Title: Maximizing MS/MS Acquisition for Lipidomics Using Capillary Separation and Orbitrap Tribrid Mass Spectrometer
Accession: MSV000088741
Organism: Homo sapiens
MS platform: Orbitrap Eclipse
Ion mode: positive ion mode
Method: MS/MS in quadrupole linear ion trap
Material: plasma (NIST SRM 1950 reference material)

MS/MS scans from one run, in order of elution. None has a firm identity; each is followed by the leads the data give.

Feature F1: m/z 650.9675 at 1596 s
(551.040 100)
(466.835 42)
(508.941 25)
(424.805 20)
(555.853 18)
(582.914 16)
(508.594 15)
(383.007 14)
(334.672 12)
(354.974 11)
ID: Likely inorganic or metal-containing ion.

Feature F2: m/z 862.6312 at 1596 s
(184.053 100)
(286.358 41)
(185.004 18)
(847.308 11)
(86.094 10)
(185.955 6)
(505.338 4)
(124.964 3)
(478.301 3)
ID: Best ion formula, uncertain: C50H89NO8P+. This scan alone may not settle the call.

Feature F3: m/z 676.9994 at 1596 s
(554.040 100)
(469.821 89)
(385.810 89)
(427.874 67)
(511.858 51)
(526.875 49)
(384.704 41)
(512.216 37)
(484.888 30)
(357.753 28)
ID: Likely inorganic or metal-containing ion.

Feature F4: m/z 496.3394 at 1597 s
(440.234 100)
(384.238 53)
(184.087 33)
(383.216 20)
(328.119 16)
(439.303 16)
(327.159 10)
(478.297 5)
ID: The ion is C24H51NO7P+. This scan alone may not settle the call. Much of the strong signal is not assigned to this ion.

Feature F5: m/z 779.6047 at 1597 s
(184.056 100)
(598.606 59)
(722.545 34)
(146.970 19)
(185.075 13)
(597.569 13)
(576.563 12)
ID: The ion is C43H85N2NaO6P+. This scan alone may not settle the call.

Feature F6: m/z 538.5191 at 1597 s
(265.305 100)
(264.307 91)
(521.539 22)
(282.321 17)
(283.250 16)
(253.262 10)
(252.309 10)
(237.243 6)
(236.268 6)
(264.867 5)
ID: The ion is C34H68NO3+. This scan alone may not settle the call. Much of the strong signal is not assigned to this ion.

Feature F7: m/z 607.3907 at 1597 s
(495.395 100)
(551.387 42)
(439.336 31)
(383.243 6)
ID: Best ion formula, uncertain: C38H56O4P+. This scan alone may not settle the call.

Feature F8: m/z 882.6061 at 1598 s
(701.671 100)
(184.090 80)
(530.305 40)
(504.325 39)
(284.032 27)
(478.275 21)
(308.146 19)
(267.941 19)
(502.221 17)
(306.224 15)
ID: Best ion formula, uncertain: C45H89NO13P+. This scan alone may not settle the call.

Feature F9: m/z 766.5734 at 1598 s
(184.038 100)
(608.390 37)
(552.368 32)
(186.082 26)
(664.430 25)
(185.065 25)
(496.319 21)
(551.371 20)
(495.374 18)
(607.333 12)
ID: Best ion formula, uncertain: C44H81NO7P+.

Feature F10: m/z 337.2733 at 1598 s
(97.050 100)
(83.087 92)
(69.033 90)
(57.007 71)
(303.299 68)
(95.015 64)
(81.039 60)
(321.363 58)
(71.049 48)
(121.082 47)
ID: Best ion formula, uncertain: C21H37O3+. Much of the strong signal is not assigned to this ion.

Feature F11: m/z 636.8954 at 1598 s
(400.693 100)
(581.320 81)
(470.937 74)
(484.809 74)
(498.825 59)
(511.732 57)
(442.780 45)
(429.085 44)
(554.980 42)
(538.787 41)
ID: Likely inorganic or metal-containing ion.

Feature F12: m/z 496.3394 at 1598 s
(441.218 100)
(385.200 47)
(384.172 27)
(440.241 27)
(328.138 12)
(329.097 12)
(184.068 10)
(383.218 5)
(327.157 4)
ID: Best ion formula, uncertain: C24H51NO7P+. Much of the strong signal is not assigned to this ion.

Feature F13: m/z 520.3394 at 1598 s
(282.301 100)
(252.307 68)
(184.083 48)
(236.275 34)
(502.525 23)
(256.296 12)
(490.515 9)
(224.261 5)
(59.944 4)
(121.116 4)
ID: Best ion formula, uncertain: C26H51NO7P+. This scan alone may not settle the call. Much of the strong signal is not assigned to this ion.

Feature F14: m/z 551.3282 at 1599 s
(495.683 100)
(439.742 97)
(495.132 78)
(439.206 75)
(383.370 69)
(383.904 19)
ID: The ion is C34H48O4P+. This scan alone may not settle the call. Much of the strong signal is not assigned to this ion.

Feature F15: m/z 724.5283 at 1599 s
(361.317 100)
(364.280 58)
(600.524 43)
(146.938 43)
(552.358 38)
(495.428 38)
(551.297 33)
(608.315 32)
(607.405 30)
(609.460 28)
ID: Best ion formula, uncertain: C41H75NO7P+. This scan alone may not settle the call.

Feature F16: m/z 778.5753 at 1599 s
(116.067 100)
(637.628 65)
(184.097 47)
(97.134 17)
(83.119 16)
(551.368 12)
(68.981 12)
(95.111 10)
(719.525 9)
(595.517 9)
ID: Best ion formula, uncertain: C45H81NO7P+.

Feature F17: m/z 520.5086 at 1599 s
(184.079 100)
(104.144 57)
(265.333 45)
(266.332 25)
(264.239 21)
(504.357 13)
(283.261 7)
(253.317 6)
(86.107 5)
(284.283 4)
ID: The ion is C34H66NO2+. This scan alone may not settle the call. Much of the strong signal is not assigned to this ion.

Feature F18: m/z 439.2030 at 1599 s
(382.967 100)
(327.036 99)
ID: Best ion formula, uncertain: C26H32O4P+. This scan alone may not settle the call. Much of the strong signal is not assigned to this ion.

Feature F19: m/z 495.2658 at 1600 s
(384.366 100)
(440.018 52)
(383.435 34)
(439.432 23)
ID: The ion is C30H40O4P+. This scan alone may not settle the call. Much of the strong signal is not assigned to this ion.

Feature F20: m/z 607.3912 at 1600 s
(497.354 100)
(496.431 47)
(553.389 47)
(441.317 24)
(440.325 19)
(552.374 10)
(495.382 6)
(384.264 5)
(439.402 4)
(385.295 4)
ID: Best ion formula, uncertain: C38H56O4P+. This scan alone may not settle the call.

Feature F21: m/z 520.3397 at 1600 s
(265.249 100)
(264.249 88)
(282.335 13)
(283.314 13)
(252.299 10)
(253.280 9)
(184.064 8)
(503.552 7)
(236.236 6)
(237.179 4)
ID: The ion is C26H51NO7P+. This scan alone may not settle the call. Much of the strong signal is not assigned to this ion.

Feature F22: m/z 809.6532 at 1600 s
(184.036 100) = C4H11NO5P+
(104.858 7)
(524.473 4)
ID: Probably SM 42:4;O2, C47H89N2O6P, as [M+H]+. This ion alone may not settle the call.

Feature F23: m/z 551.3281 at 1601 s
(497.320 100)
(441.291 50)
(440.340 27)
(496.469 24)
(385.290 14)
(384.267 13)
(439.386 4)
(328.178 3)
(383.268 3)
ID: The ion is C34H48O4P+. This scan alone may not settle the call.

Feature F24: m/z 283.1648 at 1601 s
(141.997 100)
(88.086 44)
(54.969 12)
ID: Best ion formula, uncertain: C14H23N2O4+. This scan alone may not settle the call. Much of the strong signal is not assigned to this ion.

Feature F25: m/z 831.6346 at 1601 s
(648.643 100) = C46H82N+
(772.637 30)
(184.100 10)
(86.103 9)
(146.972 7)
ID: Likely formula C47H89N2O6P ([M+Na]+, ion C47H89N2NaO6P+). Class: Sphingolipids. This scan alone may not settle the call.

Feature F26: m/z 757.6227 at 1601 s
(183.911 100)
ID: Best ion formula, uncertain: C43H86N2O6P+. This ion alone may not settle the call. Much of the strong signal is not assigned to this ion.

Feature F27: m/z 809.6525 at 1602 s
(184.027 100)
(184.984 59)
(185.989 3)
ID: Probably SM 42:4;O2, C47H89N2O6P, as [M+H]+. This ion alone may not settle the call.

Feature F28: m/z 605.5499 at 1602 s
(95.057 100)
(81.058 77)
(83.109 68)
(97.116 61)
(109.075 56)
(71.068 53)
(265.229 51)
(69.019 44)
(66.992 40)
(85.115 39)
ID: Not annotated.

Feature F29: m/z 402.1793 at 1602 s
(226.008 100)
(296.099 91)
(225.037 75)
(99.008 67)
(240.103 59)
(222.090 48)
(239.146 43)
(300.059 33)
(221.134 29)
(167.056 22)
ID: No confident match or formula.

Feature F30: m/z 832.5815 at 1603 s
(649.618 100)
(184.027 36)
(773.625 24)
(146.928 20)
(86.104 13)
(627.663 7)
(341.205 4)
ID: The ion is C46H84NNaO8P+. This scan alone may not settle the call.
